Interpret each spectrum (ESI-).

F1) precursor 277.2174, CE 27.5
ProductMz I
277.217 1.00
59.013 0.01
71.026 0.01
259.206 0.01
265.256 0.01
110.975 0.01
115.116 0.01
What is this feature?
C18H29O2-; most likely C18H30O2 as [M-H]-. No structure assigned.

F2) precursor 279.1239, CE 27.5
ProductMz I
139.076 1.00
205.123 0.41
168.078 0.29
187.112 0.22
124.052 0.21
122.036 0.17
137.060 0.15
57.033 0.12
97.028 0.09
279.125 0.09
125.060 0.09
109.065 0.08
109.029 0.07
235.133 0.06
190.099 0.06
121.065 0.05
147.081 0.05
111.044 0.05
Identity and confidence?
Precursor loses C2H2O3 to 205.123. Low-mass fragments fit 124.052 C5H6N3O-, 122.036 C5H4N3O-.

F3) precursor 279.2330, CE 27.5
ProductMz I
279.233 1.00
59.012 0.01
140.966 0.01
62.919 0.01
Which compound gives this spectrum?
Tentative composition C18H31O2-.

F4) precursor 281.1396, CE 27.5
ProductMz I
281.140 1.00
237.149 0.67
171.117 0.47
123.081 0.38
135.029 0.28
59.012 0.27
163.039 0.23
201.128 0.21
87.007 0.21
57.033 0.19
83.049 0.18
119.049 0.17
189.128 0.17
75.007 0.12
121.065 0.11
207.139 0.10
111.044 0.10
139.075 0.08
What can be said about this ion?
Precursor loses CO2 to 237.149, C2H2O3 to 207.139.

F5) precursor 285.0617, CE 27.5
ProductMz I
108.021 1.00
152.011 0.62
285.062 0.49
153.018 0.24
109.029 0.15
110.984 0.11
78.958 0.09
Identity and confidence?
Precursor loses C6H8O6 to 109.029. Low-mass fragments fit 108.021 C4H2N3O-. Tentative formulas, best first: C13H9N4O4- (score 0.10, explains 75%).

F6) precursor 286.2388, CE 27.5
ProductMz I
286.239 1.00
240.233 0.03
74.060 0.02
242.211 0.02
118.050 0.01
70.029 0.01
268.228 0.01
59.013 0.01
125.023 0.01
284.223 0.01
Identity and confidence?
Precursor loses H2O to 268.228, CH2O2 to 240.233.

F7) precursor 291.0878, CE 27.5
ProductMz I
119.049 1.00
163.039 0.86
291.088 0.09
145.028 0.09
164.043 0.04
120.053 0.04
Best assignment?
No annotation.

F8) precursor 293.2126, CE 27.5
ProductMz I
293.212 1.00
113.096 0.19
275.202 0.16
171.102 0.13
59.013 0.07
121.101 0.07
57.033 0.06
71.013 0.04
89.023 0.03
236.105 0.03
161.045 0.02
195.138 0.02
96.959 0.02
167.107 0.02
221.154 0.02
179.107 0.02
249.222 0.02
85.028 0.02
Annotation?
Precursor loses H2O to 275.202, CO2 to 249.222.

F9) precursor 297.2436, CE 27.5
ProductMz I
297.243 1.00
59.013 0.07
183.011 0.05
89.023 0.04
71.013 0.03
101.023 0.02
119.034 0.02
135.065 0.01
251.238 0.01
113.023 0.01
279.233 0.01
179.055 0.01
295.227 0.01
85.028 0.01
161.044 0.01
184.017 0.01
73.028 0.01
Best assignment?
Ion formula C18H33O3-; adduct and structure open.

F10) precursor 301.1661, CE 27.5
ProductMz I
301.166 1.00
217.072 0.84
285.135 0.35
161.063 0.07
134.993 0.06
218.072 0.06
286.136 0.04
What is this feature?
Tentative formulas, best first: C15H25O6- (score 0.56, explains 62%). If right, neutral C15H26O6, [M-H]-. If C15H25O6-: main product ions: 285.135 C14H21O6-, 217.072 C9H13O6-, 134.993 C3H3O6-.

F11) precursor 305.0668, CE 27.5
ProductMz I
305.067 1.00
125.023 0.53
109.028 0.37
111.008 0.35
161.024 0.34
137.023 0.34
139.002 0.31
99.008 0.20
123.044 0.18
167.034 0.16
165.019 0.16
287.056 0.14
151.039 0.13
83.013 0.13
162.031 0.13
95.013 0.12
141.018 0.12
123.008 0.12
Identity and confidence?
Ion formula C15H13O7-; adduct and structure open.

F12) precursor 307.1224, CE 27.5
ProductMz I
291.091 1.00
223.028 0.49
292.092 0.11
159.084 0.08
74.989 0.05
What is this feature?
Tentative formulas, best first: C13H23O6S- (score 0.11, explains 47%).

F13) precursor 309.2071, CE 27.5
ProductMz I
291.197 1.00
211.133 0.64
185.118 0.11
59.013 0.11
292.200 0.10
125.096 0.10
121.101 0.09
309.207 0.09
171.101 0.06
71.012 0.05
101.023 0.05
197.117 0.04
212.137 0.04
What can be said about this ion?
Precursor loses H2O to 291.197. Tentative formulas, best first: C18H29O4- (score 0.97, explains 40%). If C18H29O4-: fragment formulas: 291.197 C18H27O3-, 211.133 C12H19O3-, 185.118 C10H17O3-, 101.023 C4H5O3-.

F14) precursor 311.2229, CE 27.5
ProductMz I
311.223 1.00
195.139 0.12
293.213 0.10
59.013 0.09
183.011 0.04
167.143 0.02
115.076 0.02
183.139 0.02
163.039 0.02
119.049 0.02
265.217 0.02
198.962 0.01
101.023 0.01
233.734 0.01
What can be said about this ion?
Tentative composition C18H31O4-. The call may need more than this one scan.
Annotated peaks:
  m/z 115.076 C6H11O2-
  m/z 119.049 C8H7O-
  m/z 167.143 C11H19O-
  m/z 183.139 C11H19O2-
  m/z 195.139 C12H19O2-
  m/z 265.217 C17H29O2- (CH2O2 lost)
  m/z 293.213 C18H29O3- (H2O lost)
  m/z 311.223 precursor

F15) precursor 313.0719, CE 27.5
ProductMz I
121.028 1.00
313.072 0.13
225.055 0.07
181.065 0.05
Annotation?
Unknown.

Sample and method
Study organism: Kadsura longipedunculata
Instrument: Q Exactive
Title: Reference metabolome of Kadsura longipedunculata, several tissues, redundant spectra removed
